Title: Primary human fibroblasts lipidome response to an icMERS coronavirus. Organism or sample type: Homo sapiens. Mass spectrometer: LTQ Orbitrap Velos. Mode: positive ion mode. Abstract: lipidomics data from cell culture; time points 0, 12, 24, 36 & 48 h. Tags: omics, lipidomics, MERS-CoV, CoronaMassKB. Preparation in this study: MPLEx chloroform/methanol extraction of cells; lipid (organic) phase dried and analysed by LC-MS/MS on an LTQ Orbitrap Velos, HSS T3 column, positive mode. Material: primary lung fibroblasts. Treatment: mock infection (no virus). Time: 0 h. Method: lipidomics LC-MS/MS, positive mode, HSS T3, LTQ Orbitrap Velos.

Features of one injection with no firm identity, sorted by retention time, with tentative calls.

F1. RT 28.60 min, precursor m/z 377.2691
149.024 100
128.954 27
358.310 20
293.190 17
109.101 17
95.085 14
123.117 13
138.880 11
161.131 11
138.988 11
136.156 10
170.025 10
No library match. Formula candidates: C23H37O4+, score 0.56. Assuming C23H37O4+: fragments: 293.190 C21H25O+, 149.024 C8H5O3+, 109.101 C8H13+.

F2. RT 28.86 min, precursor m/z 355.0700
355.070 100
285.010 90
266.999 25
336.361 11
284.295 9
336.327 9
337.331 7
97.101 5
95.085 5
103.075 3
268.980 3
Reads as siloxane background ion. Estimated probability 0.95.

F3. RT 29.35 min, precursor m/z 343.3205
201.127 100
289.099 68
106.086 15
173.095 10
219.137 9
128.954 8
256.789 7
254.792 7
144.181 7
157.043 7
Ion formula probably C21H43O3+. This scan alone may not settle the call. Much of the strong signal is not assigned to this ion.
